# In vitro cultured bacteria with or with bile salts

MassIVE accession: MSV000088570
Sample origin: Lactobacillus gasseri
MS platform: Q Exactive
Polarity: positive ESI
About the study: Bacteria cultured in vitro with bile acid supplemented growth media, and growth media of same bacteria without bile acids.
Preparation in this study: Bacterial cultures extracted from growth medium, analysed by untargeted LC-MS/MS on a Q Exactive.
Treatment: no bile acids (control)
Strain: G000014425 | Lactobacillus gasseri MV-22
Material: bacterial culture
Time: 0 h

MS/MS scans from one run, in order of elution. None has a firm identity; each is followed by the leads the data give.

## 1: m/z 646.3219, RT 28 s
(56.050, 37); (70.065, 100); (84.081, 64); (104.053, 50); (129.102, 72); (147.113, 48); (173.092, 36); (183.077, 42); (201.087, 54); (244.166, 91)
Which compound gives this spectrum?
[M+H]+ of C27H47N7O9S; a weak lead is CSCCC(NC(=O)C(C)NC(=O)C(N)CCC(=O)O)C(=O)NC(C)C(=O)N1CCCC1C(=O)NC(CCCCN)C(=O)O or something close to it. Likely class: Polypeptides.
Ranked candidates for C27H47N7O9S [M+H]+: CSCCC(NC(=O)C(C)NC(=O)C(N)CCC(=O)O)C(=O)NC(C)C(=O)N1CCCC1C(=O)NC(CCCCN)C(=O)O (57%); something else (43%)
Peaks: 244.166 C11H22N3O3+; 201.087 C8H13N2O4+; 183.077 C8H11N2O3+; 173.092 C7H13N2O3+; 147.113 C6H15N2O2+; 129.102 C6H13N2O+; 104.053 C4H10NS+; 84.081 C5H10N+; 70.065 C4H8N+; 56.050 C3H6N+

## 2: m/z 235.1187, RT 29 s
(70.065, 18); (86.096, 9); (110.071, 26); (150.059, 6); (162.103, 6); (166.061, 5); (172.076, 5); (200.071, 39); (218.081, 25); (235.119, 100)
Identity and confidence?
Best ion formula, uncertain: C11H15N4O2+.

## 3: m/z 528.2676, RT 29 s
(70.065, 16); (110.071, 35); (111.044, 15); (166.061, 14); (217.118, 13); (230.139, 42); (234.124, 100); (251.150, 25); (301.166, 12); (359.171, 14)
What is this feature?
Likely formula C23H37N5O9 ([M+H]+, ion C23H38N5O9+).
Ranked candidates for C23H37N5O9 [M+H]+: CC(C)CC(NCC(=O)C(O)C(O)C(O)CO)C(=O)NC(Cc1cnc[nH]1)C(=O)N1CCCC1C(=O)O (in silico) (17%); CCC(C)C(NCC(=O)C(O)C(O)C(O)CO)C(=O)NC(Cc1cnc[nH]1)C(=O)N1CCCC1C(=O)O (in silico) (3%); something else (80%)
Peaks: 359.171 C17H27O8+; 251.150 C12H19N4O2+; 234.124 C12H16N3O2+; 230.139 C11H20NO4+; 217.118 C9H17N2O4+; 166.061 C7H8N3O2+; 111.044 C6H7O2+; 110.071 C5H8N3+; 70.065 C4H8N+

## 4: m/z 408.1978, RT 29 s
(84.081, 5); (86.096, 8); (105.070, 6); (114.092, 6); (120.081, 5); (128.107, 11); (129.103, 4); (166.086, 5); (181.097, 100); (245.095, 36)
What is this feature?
Best ion formula, uncertain: C16H30N3O9+. A better scan would help confirm this.
Peaks: 181.097 C9H13N2O2+; 166.086 C9H12NO2+; 128.107 C7H14NO+; 120.081 C8H10N+; 114.092 C6H12NO+; 105.070 C8H9+; 86.096 C5H12N+; 84.081 C5H10N+

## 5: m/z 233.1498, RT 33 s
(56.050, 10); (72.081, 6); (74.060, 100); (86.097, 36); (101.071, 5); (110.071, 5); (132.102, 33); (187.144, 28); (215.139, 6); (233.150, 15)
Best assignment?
Likely formula C10H20N2O4 ([M+H]+, ion C10H21N2O4+). Likely class: Carboxylic acids and derivatives.
Ranked candidates for C10H20N2O4 [M+H]+: Threonylleucine, CC(C)CC(NC(=O)C(N)C(C)O)C(=O)O (30%); Thr-Ile, CCC(C)C(NC(=O)C(N)C(C)O)C(=O)O (10%); something else (60%)
Peaks: 233.150 C10H21N2O4+ (precursor); 215.139 C10H19N2O3+; 187.144 C9H19N2O2+; 132.102 C6H14NO2+; 101.071 C4H9N2O+; 86.097 C5H12N+; 74.060 C3H8NO+; 72.081 C4H10N+; 56.050 C3H6N+

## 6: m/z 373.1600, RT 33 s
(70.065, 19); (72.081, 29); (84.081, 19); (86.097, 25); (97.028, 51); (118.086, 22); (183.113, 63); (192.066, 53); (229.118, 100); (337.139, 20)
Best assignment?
Best ion formula, uncertain: C16H25N2O8+.
Peaks: 337.139 C16H21N2O6+; 229.118 C10H17N2O4+; 192.066 C10H10NO3+; 183.113 C9H15N2O2+; 118.086 C5H12NO2+; 97.028 C5H5O2+; 86.097 C5H12N+; 84.081 C5H10N+; 72.081 C4H10N+; 70.065 C4H8N+

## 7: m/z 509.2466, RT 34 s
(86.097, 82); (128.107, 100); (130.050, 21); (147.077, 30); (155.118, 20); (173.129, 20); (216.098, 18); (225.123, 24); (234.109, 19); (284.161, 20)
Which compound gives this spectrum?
Likely formula C20H36N4O11 ([M+H]+, ion C20H37N4O11+).
Peaks: 284.161 C13H22N3O4+; 234.109 C8H16N3O5+; 225.123 C11H17N2O3+; 216.098 C8H14N3O4+; 173.129 C8H17N2O2+; 155.118 C8H15N2O+; 147.077 C5H11N2O3+; 130.050 C5H8NO3+; 128.107 C7H14NO+; 86.097 C5H12N+

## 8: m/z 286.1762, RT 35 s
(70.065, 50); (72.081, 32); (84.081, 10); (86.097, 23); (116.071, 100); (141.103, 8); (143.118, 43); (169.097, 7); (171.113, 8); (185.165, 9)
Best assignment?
[M+H]+ of C13H23N3O4; a weak lead is Ala-Val-Pro, CC(N)C(=O)NC(C(=O)N1CCCC1C(=O)O)C(C)C or something close to it. Likely class: Carboxylic acids and derivatives.
Ranked candidates for C13H23N3O4 [M+H]+: Ala-Val-Pro, CC(N)C(=O)NC(C(=O)N1CCCC1C(=O)O)C(C)C (31%); Val-Ala-Pro, CC(NC(=O)C(N)C(C)C)C(=O)N1CCCC1C(=O)O (4%); CC(C)CC(N)C(=O)NCC(=O)N1CCCC1C(=O)O (4%); something else (61%)
Peaks: 185.165 C10H21N2O+; 171.113 C8H15N2O2+; 169.097 C8H13N2O2+; 143.118 C7H15N2O+; 141.103 C7H13N2O+; 116.071 C5H10NO2+; 86.097 C5H12N+; 84.081 C5H10N+; 72.081 C4H10N+; 70.065 C4H8N+

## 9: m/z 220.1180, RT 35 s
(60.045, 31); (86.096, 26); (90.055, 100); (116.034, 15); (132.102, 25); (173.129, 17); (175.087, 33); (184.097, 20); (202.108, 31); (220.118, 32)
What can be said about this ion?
Likely pantothenic acid, CC(C)(CO)C(O)C(=O)NCCC(=O)O (C9H17NO5, [M+H]+).
Ranked candidates for C9H17NO5 [M+H]+: pantothenic acid, CC(C)(CO)C(O)C(=O)NCCC(=O)O (82%); something else (18%)
Peaks: 220.118 C9H18NO5+ (precursor); 202.108 C9H16NO4+; 184.097 C9H14NO3+; 132.102 C6H14NO2+; 116.034 C4H6NO3+ (piece *C(=O)NCCC(=O)O); 90.055 C3H8NO2+; 86.096 C5H12N+; 60.045 C2H6NO+

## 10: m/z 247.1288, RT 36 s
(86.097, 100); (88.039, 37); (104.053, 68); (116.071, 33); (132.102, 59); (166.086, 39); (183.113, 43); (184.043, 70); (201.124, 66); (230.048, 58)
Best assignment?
[M+H]+ of C10H18N2O5; a weak lead is Asp-Ile, CCC(C)C(NC(=O)C(N)CC(=O)O)C(=O)O or something close to it. Likely class: Carboxylic acids and derivatives.
Ranked candidates for C10H18N2O5 [M+H]+: Asp-Ile, CCC(C)C(NC(=O)C(N)CC(=O)O)C(=O)O (60%); aspartylleucine, CC(C)CC(NC(=O)C(N)CC(=O)O)C(=O)O (11%); something else (29%)
Peaks: 201.124 C9H17N2O3+; 183.113 C9H15N2O2+; 166.086 C9H12NO2+; 132.102 C6H14NO2+; 116.071 C5H10NO2+; 88.039 C3H6NO2+; 86.097 C5H12N+

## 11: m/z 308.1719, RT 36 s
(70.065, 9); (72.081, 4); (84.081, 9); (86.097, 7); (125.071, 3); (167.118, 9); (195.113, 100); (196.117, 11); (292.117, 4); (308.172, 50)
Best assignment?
Formula candidates: C14H22N5O3+, score 0.55. The first would be C14H21N5O3 as [M+H]+. If C14H22N5O3+: main product ions: 195.113 C10H15N2O2+, 167.118 C9H15N2O+, 86.097 C5H12N+, 84.081 C5H10N+, 70.065 C4H8N+.

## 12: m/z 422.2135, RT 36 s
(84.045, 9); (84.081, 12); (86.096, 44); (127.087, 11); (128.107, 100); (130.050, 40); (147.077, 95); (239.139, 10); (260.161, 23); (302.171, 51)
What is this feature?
Likely formula C17H31N3O9 ([M+H]+, ion C17H32N3O9+).
Peaks: 302.171 C13H24N3O5+; 260.161 C11H22N3O4+; 239.139 C12H19N2O3+; 147.077 C5H11N2O3+; 130.050 C5H8NO3+; 128.107 C7H14NO+; 127.087 C6H11N2O+; 86.096 C5H12N+; 84.081 C5H10N+; 84.045 C4H6NO+

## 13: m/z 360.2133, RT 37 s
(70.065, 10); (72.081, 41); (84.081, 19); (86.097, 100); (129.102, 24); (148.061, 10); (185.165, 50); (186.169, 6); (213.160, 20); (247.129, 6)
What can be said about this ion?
[M+H]+ of C16H29N3O6; a weak lead is Leu-Val-Glu, CC(C)CC(N)C(=O)NC(C(=O)NC(CCC(=O)O)C(=O)O)C(C)C or something close to it.
Ranked candidates for C16H29N3O6 [M+H]+: Val-Ile-Glu, CCC(C)C(NC(=O)C(N)C(C)C)C(=O)NC(CCC(=O)O)C(=O)O (6%); Leu-Val-Glu, CC(C)CC(N)C(=O)NC(C(=O)NC(CCC(=O)O)C(=O)O)C(C)C (4%); Ile-Val-Glu, CCC(C)C(N)C(=O)NC(C(=O)NC(CCC(=O)O)C(=O)O)C(C)C (4%); something else (86%)
Peaks: 247.129 C10H19N2O5+; 213.160 C11H21N2O2+; 185.165 C10H21N2O+; 148.061 C5H10NO4+; 129.102 C6H13N2O+; 86.097 C5H12N+; 84.081 C5H10N+; 72.081 C4H10N+; 70.065 C4H8N+

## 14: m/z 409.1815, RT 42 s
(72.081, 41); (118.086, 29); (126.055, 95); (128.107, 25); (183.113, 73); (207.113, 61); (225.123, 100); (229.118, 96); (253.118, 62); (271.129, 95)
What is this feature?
Likely formula C16H28N2O10 ([M+H]+, ion C16H29N2O10+).
Peaks: 271.129 C12H19N2O5+; 229.118 C10H17N2O4+; 225.123 C11H17N2O3+; 207.113 C11H15N2O2+; 183.113 C9H15N2O2+; 128.107 C7H14NO+; 126.055 C6H8NO2+; 118.086 C5H12NO2+; 72.081 C4H10N+

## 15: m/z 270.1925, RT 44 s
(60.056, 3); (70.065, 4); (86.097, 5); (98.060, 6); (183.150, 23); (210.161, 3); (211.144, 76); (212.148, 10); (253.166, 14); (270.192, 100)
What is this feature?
[M+H]+ of C12H23N5O2; a weak lead is cyclo(L-Leu-Arg), CC(C)CC1NC(=O)C(CCCNC(=N)N)NC1=O or something close to it. Likely class: Carboxylic acids and derivatives.
Ranked candidates for C12H23N5O2 [M+H]+: cyclo(L-Leu-Arg), CC(C)CC1NC(=O)C(CCCNC(=N)N)NC1=O (36%); CCC(C)C1NC(=O)C(CCCNC(=N)N)NC1=O (in silico) (8%); something else (56%)
Peaks: 270.192 C12H24N5O2+ (precursor); 253.166 C12H21N4O2+; 211.144 C11H19N2O2+; 210.161 C11H20N3O+; 183.150 C10H19N2O+; 98.060 C5H8NO+; 86.097 C5H12N+; 70.065 C4H8N+

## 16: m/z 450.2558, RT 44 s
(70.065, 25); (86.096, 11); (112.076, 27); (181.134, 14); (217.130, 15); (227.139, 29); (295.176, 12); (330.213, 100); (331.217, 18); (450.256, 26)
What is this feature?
Best ion formula, uncertain: C18H36N5O8+.
Peaks: 450.256 C18H36N5O8+ (precursor); 330.213 C14H28N5O4+; 295.176 C13H27O7+; 227.139 C11H19N2O3+; 217.130 C8H17N4O3+; 181.134 C10H17N2O+; 112.076 C6H10NO+; 86.096 C5H12N+; 70.065 C4H8N+

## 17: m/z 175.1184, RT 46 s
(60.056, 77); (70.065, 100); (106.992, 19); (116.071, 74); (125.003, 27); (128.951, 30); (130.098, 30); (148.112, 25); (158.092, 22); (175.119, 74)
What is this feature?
Tentatively Arginine, NC(N)=NCCCC(N)C(=O)O (C6H14N4O2, [M+H]+). Likely class: Carboxylic acids and derivatives.
Ranked candidates for C6H14N4O2 [M+H]+: Arginine, NC(N)=NCCCC(N)C(=O)O (65%); something else (35%)
Peaks: 175.119 C6H15N4O2+ (precursor); 158.092 C6H12N3O2+; 130.098 C5H12N3O+; 116.071 C5H10NO2+; 70.065 C4H8N+

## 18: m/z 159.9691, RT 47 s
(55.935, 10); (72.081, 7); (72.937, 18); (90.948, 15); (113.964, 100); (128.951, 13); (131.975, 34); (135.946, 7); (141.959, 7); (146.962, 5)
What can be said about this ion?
Reads as inorganic or metal-containing ion.

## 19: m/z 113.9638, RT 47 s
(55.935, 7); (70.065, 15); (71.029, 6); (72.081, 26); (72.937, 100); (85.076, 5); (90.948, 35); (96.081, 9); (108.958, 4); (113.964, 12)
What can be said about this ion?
Likely iron adduct ion: FeC2H4NO+. A better scan would help confirm this.

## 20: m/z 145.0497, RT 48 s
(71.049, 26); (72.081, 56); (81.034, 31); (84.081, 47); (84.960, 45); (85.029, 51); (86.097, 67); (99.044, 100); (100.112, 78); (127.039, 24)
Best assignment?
Precursor loses CH2O2 to 99.044, C2H4O2 to 85.029, CH2O2 + H2O to 81.034, C2H2O3 to 71.049. Low-mass fragments fit 127.039 C6H7O3+, 99.044 C5H7O2+, 85.029 C4H5O2+, 81.034 C5H5O+, 71.049 C4H7O+.

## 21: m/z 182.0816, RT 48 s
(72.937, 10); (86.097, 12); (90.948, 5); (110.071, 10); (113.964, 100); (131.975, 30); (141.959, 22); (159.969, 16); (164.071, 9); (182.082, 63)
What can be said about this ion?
The ion is C9H12NO3+. Some main peaks are unassigned, so the spectrum may be mixed.

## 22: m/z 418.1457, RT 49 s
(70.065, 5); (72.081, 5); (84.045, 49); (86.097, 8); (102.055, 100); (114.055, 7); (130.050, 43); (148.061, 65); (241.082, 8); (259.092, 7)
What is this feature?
Likely formula C16H23N3O10 ([M+H]+, ion C16H24N3O10+).
Peaks: 259.092 C10H15N2O6+; 241.082 C10H13N2O5+; 148.061 C5H10NO4+; 130.050 C5H8NO3+; 114.055 C5H8NO2+; 102.055 C4H8NO2+; 86.097 C5H12N+; 84.045 C4H6NO+; 72.081 C4H10N+; 70.065 C4H8N+

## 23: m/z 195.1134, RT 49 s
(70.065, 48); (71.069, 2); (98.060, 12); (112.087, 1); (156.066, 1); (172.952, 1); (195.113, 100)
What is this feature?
[M+H]+ of C10H14N2O2; a weak lead is O=C1C2CCCN2C(=O)C2CCCN12 or something close to it.
Ranked candidates for C10H14N2O2 [M+H]+: O=C1C2CCCN2C(=O)C2CCCN12 (67%); something else (33%)
Peaks: 195.113 C10H15N2O2+ (precursor); 98.060 C5H8NO+; 70.065 C4H8N+

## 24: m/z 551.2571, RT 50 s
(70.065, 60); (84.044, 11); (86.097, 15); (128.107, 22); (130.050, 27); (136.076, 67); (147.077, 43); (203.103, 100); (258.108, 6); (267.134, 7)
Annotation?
Best ion formula, uncertain: C22H39N4O12+. This ion alone may not settle the call.
Peaks: 267.134 C13H19N2O4+; 258.108 C10H16N3O5+; 203.103 C8H15N2O4+; 147.077 C5H11N2O3+; 136.076 C8H10NO+; 130.050 C5H8NO3+; 128.107 C7H14NO+; 86.097 C5H12N+; 84.044 C4H6NO+; 70.065 C4H8N+

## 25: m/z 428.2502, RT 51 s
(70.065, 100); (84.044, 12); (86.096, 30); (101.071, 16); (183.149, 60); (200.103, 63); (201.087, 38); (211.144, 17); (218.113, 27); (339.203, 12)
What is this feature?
[M+H]+ of C19H33N5O6; a weak lead is CCC(C)C(NC(=O)C1CCCN1)C(=O)NC(CCC(N)=O)C(=O)NC(C)C(=O)O or something close to it. Likely class: Polypeptides.
Ranked candidates for C19H33N5O6 [M+H]+: CCC(C)C(NC(=O)C1CCCN1)C(=O)NC(CCC(N)=O)C(=O)NC(C)C(=O)O (24%); CC(C)CC(NC(=O)C1CCCN1)C(=O)NC(CCC(N)=O)C(=O)NC(C)C(=O)O (13%); something else (63%)
Peaks: 339.203 C16H27N4O4+; 218.113 C8H16N3O4+; 211.144 C11H19N2O2+; 201.087 C8H13N2O4+; 200.103 C8H14N3O3+; 183.149 C10H19N2O+; 101.071 C4H9N2O+; 86.096 C5H12N+; 84.044 C4H6NO+; 70.065 C4H8N+

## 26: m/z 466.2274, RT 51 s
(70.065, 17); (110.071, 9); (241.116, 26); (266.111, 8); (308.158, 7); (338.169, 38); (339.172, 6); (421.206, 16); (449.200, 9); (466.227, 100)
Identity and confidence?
Best ion formula, uncertain: C19H33N5NaO7+.
Peaks: 466.227 C19H33N5NaO7+ (precursor); 449.200 C19H30N4NaO7+; 421.206 C18H30N4NaO6+; 338.169 C14H25N3NaO5+; 308.158 C13H23N3NaO4+; 266.111 C10H17N3NaO4+; 241.116 C9H18N2NaO4+; 110.071 C5H8N3+; 70.065 C4H8N+

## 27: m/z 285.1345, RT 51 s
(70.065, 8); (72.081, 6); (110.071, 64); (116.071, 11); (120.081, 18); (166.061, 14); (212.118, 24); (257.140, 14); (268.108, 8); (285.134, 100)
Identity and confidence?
[M+H]+ of C15H16N4O2; a weak lead is CYCLO(-HIS-PHE), O=C1NC(Cc2cnc[nH]2)C(=O)NC1Cc1ccccc1 or something close to it. Likely class: Carboxylic acids and derivatives.
Ranked candidates: CYCLO(-HIS-PHE), O=C1NC(Cc2cnc[nH]2)C(=O)NC1Cc1ccccc1 as [M+H]+ (69%); Phe-his, NC(Cc1ccccc1)C(=O)NC(Cc1cnc[nH]1)C(=O)O as [M+H-H2O]+ (9%); something else (22%)
Peaks: 285.134 C15H17N4O2+ (precursor); 268.108 C15H14N3O2+; 257.140 C14H17N4O+; 212.118 C13H14N3+; 166.061 C7H8N3O2+; 120.081 C8H10N+; 116.071 C5H10NO2+; 110.071 C5H8N3+; 72.081 C4H10N+; 70.065 C4H8N+

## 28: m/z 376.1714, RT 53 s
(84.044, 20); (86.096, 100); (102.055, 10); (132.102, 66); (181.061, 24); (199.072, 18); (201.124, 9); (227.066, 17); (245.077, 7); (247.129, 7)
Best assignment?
[M+H]+ of C15H25N3O8; a weak lead is Glu-Asp-Ile, CCC(C)C(NC(=O)C(CC(=O)O)NC(=O)C(N)CCC(=O)O)C(=O)O or something close to it. Likely class: Polypeptides.
Ranked candidates for C15H25N3O8 [M+H]+: Glu-Asp-Ile, CCC(C)C(NC(=O)C(CC(=O)O)NC(=O)C(N)CCC(=O)O)C(=O)O (28%); Glu-Asp-Leu, CC(C)CC(NC(=O)C(CC(=O)O)NC(=O)C(N)CCC(=O)O)C(=O)O (5%); something else (67%)
Peaks: 247.129 C10H19N2O5+; 245.077 C9H13N2O6+; 227.066 C9H11N2O5+; 201.124 C9H17N2O3+; 199.072 C8H11N2O4+; 181.061 C8H9N2O3+; 132.102 C6H14NO2+; 102.055 C4H8NO2+; 86.096 C5H12N+; 84.044 C4H6NO+

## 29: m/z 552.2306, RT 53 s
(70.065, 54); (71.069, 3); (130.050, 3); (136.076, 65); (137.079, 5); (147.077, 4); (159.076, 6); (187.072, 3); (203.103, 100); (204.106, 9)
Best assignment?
[M+H]+ of C24H33N5O10; a weak lead is CC(NC(=O)C(N)CC(=O)O)C(=O)NC(Cc1ccc(O)cc1)C(=O)N1CCCC1C(=O)NC(CO)C(=O)O or something close to it.
Ranked candidates for C24H33N5O10 [M+H]+: CC(NC(=O)C(N)CC(=O)O)C(=O)NC(Cc1ccc(O)cc1)C(=O)N1CCCC1C(=O)NC(CO)C(=O)O (24%); NCC(=O)NC(CCC(=O)O)C(=O)NC(Cc1ccc(O)cc1)C(=O)N1CCCC1C(=O)NC(CO)C(=O)O (in silico) (3%); something else (73%)
Peaks: 203.103 C8H15N2O4+; 159.076 C6H11N2O3+; 136.076 C8H10NO+; 70.065 C4H8N+

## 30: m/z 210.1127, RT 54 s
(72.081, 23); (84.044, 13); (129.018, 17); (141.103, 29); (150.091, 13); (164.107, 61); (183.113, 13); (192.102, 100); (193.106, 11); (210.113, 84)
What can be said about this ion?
Likely formula C11H15NO3 ([M+H]+, ion C11H16NO3+).
Peaks: 210.113 C11H16NO3+ (precursor); 192.102 C11H14NO2+; 164.107 C10H14NO+; 150.091 C9H12NO+; 84.044 C4H6NO+; 72.081 C4H10N+
